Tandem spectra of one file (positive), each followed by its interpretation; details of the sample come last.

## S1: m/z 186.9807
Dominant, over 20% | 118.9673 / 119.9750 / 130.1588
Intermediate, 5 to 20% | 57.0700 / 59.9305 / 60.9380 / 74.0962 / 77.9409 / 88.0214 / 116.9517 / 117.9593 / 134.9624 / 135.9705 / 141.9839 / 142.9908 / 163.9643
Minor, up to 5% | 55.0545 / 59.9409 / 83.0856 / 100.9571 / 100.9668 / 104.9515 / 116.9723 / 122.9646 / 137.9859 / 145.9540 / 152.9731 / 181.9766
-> Likely inorganic or metal-containing ion. (p = 0.80). Retention time: 472 s.

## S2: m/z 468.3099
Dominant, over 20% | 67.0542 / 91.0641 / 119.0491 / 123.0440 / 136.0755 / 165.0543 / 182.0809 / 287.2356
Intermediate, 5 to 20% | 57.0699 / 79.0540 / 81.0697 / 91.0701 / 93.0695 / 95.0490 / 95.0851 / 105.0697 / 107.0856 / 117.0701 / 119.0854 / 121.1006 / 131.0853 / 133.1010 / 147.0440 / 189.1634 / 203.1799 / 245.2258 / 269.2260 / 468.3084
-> Tentatively the lipid FA 20:4 amide of tyrosine (C29H41NO4, [M+H]+). (p = 0.65). Retention time: 479 s.
Peak formulas, by exact mass: 57.0699 = C4H9+; 67.0542 = C5H7+; 79.0540 = C6H7+; 81.0697 = C6H9+; 93.0695 = C7H9+; 95.0490 = C6H7O+; 95.0851 = C7H11+; 105.0697 = C8H9+; 107.0856 = C8H11+; 117.0701 = C9H9+; 119.0491 = C8H7O+; 119.0854 = C9H11+; 121.1006 = C9H13+; 123.0440 = C7H7O2+; 131.0853 = C10H11+; 133.1010 = C10H13+; 136.0755 = C8H10NO+; 147.0440 = C9H7O2+; 165.0543 = C9H9O3+; 182.0809 = C9H12NO3+; 189.1634 = C14H21+; 203.1799 = C15H23+; 245.2258 = C18H29+; 269.2260 = C20H29+ loss of C9H13NO4; 287.2356 = C20H31O+ loss of C9H11NO3; 468.3084 = C29H42NO4+ precursor

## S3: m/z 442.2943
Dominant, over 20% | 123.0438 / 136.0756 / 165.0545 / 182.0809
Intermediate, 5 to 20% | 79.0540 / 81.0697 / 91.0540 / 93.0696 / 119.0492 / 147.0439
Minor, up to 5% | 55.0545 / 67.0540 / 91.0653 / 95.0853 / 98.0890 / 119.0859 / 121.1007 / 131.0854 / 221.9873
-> Likely the lipid FA 18:3 amide of tyrosine (C27H39NO4, [M+H]+). (p = 0.70). Retention time: 461 s.
Peak formulas, by exact mass: 79.0540 = C6H7+; 81.0697 = C6H9+; 91.0540 = C7H7+; 93.0696 = C7H9+; 95.0853 = C7H11+; 119.0492 = C8H7O+; 119.0859 = C9H11+; 121.1007 = C9H13+; 123.0438 = C7H7O2+; 136.0756 = C8H10NO+; 147.0439 = C9H7O2+; 165.0545 = C9H9O3+; 182.0809 = C9H12NO3+

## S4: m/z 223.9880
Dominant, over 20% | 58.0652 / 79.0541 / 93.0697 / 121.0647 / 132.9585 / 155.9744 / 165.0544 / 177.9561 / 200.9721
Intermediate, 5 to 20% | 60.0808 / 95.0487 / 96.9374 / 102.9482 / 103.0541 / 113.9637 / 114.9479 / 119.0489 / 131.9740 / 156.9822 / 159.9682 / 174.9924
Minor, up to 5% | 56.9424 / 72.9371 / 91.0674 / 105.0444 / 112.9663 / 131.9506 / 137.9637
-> Likely inorganic or metal-containing ion. (p = 0.80). Retention time: 487 s.

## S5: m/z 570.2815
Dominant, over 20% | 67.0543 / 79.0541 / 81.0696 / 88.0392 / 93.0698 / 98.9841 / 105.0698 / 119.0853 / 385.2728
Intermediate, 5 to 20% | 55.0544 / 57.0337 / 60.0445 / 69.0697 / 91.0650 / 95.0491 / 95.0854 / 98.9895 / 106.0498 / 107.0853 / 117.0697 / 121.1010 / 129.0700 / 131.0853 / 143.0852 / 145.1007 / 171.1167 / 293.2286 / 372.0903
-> Likely the lipid LPS 22:6 (C28H44NO9P, [M+H]+). (p = 0.84). Retention time: 477 s.
Peak formulas, by exact mass: 55.0544 = C4H7+; 57.0337 = C3H5O+; 60.0445 = C2H6NO+; 67.0543 = C5H7+; 69.0697 = C5H9+; 79.0541 = C6H7+; 81.0696 = C6H9+; 88.0392 = C3H6NO2+; 93.0698 = C7H9+; 95.0491 = C6H7O+; 95.0854 = C7H11+; 98.9841 = H4O4P+; 105.0698 = C8H9+; 106.0498 = C3H8NO3+; 107.0853 = C8H11+; 117.0697 = C9H9+; 119.0853 = C9H11+; 121.1010 = C9H13+; 129.0700 = C10H9+; 131.0853 = C10H11+; 143.0852 = C11H11+; 145.1007 = C11H13+; 171.1167 = C13H15+; 385.2728 = C25H37O3+ loss of C3H8NO6P

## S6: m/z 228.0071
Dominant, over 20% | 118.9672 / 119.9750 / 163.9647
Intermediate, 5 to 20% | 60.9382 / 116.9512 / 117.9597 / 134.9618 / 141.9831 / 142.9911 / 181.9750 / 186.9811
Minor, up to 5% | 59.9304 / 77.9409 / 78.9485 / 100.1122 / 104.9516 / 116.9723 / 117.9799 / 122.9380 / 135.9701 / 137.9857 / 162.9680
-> Likely inorganic or metal-containing ion. (p = 0.80). Retention time: 484 s.

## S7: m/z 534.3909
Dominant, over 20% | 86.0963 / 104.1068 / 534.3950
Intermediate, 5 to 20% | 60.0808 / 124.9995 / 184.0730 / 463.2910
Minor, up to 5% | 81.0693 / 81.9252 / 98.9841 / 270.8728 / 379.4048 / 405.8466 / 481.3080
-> Likely the lipid LPC O-20:2 (C28H56NO6P, [M+H]+). (p = 0.83). Retention time: 483 s.
Peak formulas, by exact mass: 60.0808 = C3H10N+; 81.0693 = C6H9+; 86.0963 = C5H12N+; 98.9841 = H4O4P+; 104.1068 = C5H14NO+; 124.9995 = C2H6O4P+; 184.0730 = C5H15NO4P+; 534.3950 = C28H57NO6P+ precursor

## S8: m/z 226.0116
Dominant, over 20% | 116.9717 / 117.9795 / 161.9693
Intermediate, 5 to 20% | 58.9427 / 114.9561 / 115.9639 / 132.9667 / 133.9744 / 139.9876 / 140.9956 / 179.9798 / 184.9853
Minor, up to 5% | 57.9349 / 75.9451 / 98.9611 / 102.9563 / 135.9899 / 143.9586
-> Likely inorganic or metal-containing ion. (p = 0.80). Retention time: 479 s.

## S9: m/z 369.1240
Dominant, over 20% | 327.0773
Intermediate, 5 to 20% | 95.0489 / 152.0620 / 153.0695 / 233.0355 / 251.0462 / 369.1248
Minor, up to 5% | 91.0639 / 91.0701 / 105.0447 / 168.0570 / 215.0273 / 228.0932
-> [M+H]+ of C21H21O4P; a weak lead is diphenyl (4-propan-2-ylphenyl) phosphate, CC(C)c1ccc(OP(=O)(Oc2ccccc2)Oc2ccccc2)cc1 or something close to it. Class: Organic phosphoric acids and derivatives. (p = 0.51). Retention time: 474 s.
Peak formulas, by exact mass: 95.0489 = C6H7O+; 152.0620 = C12H8+•; 153.0695 = C12H9+; 233.0355 = C12H10O3P+ loss of C9H12O; 251.0462 = C12H12O4P+ loss of C9H10; 327.0773 = C18H16O4P+ loss of C3H6; 369.1248 = C21H22O4P+ precursor
Chance of each structure for C21H21O4P [M+H]+: 2-Isopropylphenyl diphenyl phosphate, CC(C)c1ccccc1OP(=O)(Oc1ccccc1)Oc1ccccc1, p=0.30; diphenyl (4-propan-2-ylphenyl) phosphate, CC(C)c1ccc(OP(=O)(Oc2ccccc2)Oc2ccccc2)cc1, p=0.19; diphenyl (3-propan-2-ylphenyl) phosphate, CC(C)c1cccc(OP(=O)(Oc2ccccc2)Oc2ccccc2)c1, p=0.03; not listed, p=0.48

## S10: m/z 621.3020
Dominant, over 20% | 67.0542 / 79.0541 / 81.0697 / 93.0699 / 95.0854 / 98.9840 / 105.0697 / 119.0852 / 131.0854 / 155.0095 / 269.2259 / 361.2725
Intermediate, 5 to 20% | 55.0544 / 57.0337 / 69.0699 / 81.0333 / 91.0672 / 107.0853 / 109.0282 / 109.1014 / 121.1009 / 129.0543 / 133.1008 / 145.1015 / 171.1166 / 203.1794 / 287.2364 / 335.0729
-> Likely the lipid LPI 20:4 (C29H49O12P, [M+H]+). (p = 0.86). Retention time: 488 s.
Peak formulas, by exact mass: 55.0544 = C4H7+; 57.0337 = C3H5O+; 67.0542 = C5H7+; 69.0699 = C5H9+; 79.0541 = C6H7+; 81.0333 = C5H5O+; 81.0697 = C6H9+; 93.0699 = C7H9+; 95.0854 = C7H11+; 98.9840 = H4O4P+; 105.0697 = C8H9+; 107.0853 = C8H11+; 109.0282 = C6H5O2+; 109.1014 = C8H13+; 119.0852 = C9H11+; 121.1009 = C9H13+; 129.0543 = C6H9O3+; 131.0854 = C10H11+; 133.1008 = C10H13+; 145.1015 = C11H13+; 155.0095 = C3H8O5P+; 171.1166 = C13H15+; 203.1794 = C15H23+; 269.2259 = C20H29+; 287.2364 = C20H31O+; 335.0729 = C9H20O11P+; 361.2725 = C23H37O3+

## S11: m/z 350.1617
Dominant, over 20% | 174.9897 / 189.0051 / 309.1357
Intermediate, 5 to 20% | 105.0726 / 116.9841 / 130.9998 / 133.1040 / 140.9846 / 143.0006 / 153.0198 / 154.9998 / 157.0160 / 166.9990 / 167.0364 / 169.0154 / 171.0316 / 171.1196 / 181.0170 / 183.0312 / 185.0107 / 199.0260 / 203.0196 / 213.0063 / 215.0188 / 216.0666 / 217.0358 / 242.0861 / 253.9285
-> Candidate ion formulas, none certain: C17H25N3O3P+, score 0.12. Retention time: 490 s.

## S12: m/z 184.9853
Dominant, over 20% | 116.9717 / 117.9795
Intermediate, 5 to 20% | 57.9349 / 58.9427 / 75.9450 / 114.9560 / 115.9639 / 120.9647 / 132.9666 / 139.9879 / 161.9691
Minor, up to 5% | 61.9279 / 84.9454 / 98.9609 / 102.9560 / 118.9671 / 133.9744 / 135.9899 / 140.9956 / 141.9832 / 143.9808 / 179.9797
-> Likely inorganic or metal-containing ion. (p = 0.80). Retention time: 477 s.

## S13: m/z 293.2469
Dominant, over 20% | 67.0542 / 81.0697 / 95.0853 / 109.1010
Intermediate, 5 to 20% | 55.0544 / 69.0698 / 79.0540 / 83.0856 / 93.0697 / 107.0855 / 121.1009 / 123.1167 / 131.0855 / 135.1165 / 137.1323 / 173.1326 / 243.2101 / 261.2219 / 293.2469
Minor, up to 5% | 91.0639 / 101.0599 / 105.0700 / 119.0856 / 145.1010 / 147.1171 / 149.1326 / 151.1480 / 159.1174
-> Tentatively the lipid FA 18:3 methyl ester (C19H32O2, [M+H]+). (p = 0.59). Retention time: 485 s.
Peak formulas, by exact mass: 55.0544 = C4H7+; 67.0542 = C5H7+; 69.0698 = C5H9+; 79.0540 = C6H7+; 81.0697 = C6H9+; 83.0856 = C6H11+; 93.0697 = C7H9+; 95.0853 = C7H11+ loss of C12H22O2; 101.0599 = C5H9O2+ loss of C14H24; 105.0700 = C8H9+ loss of C11H24O2; 107.0855 = C8H11+ loss of C11H22O2; 109.1010 = C8H13+ loss of C11H20O2; 121.1009 = C9H13+ loss of C10H20O2; 123.1167 = C9H15+ loss of C10H18O2; 131.0855 = C10H11+ loss of C9H22O2; 135.1165 = C10H15+ loss of C9H18O2; 137.1323 = C10H17+ loss of C9H16O2; 149.1326 = C11H17+ loss of C8H16O2; 151.1480 = C11H19+ loss of C8H14O2; 243.2101 = C18H27+ loss of CH6O2; 261.2219 = C18H29O+ loss of CH4O; 293.2469 = C19H33O2+ precursor

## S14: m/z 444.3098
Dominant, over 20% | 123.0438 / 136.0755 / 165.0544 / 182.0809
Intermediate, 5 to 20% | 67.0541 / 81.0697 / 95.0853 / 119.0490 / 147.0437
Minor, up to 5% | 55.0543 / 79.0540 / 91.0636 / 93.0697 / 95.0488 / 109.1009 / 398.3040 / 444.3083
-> Tentatively the lipid FA 18:2 amide of tyrosine (C27H41NO4, [M+H]+). (p = 0.60). Retention time: 481 s.
Peak formulas, by exact mass: 67.0541 = C5H7+; 81.0697 = C6H9+; 95.0853 = C7H11+; 119.0490 = C8H7O+; 123.0438 = C7H7O2+; 136.0755 = C8H10NO+; 147.0437 = C9H7O2+; 165.0544 = C9H9O3+; 182.0809 = C9H12NO3+; 444.3083 = C27H42NO4+ precursor

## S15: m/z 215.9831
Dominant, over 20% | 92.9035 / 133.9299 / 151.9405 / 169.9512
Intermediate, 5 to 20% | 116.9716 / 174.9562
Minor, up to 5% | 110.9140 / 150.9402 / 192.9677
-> Likely inorganic or metal-containing ion. (p = 0.80). Retention time: 468 s.

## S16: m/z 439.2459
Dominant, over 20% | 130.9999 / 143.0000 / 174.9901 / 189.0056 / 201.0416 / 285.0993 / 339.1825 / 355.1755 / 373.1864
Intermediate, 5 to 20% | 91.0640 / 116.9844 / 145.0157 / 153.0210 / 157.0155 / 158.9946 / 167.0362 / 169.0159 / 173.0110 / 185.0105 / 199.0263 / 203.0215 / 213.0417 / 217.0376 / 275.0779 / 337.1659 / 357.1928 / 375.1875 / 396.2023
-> Best ion formula, uncertain: C20H40O8P+. A better scan would help confirm this. Much of the strong signal is not assigned to this ion. Retention time: 478 s.

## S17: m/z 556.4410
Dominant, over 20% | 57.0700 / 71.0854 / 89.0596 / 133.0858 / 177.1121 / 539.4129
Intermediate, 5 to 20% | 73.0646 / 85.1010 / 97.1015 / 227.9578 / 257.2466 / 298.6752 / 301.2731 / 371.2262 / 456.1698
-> [M+NH4]+ of C28H58O9; probably Octaethylene glycol monododecyl ether, CCCCCCCCCCCCOCCOCCOCCOCCOCCOCCOCCOCCO or a near isomer. Class: Organooxygen compounds. (p = 0.73). Retention time: 495 s.
Peak formulas, by exact mass: 57.0700 = C4H9+; 71.0854 = C5H11+; 73.0646 = C4H9O+; 85.1010 = C6H13+; 89.0596 = C4H9O2+; 97.1015 = C7H13+; 133.0858 = C6H13O3+; 177.1121 = C8H17O4+; 257.2466 = C16H33O2+; 301.2731 = C18H37O3+; 371.2262 = C16H35O9+ loss of C12H27N; 539.4129 = C28H59O9+ loss of NH3
Chance of each structure for C28H58O9 [M+NH4]+: Octaethylene glycol monododecyl ether, CCCCCCCCCCCCOCCOCCOCCOCCOCCOCCOCCOCCO, p=0.73; not listed, p=0.27

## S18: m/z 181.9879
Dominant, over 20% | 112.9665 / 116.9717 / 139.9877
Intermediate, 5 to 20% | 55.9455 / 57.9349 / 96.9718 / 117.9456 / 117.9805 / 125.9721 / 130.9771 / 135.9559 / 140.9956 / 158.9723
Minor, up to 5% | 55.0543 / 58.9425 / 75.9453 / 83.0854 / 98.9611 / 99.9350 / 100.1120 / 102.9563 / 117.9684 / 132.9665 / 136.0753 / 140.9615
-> Likely inorganic or metal-containing ion. (p = 0.80). Retention time: 480 s.

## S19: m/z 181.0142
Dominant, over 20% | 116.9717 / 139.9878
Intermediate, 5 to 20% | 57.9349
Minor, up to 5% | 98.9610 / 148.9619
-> Likely inorganic or metal-containing ion. (p = 0.80). Retention time: 468 s.

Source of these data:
Sample origin: Mus musculus
Instrument: Q Exactive
Material: ileum
Extract: 70% methanol
Dataset: BAAT knockout mouse metabolome
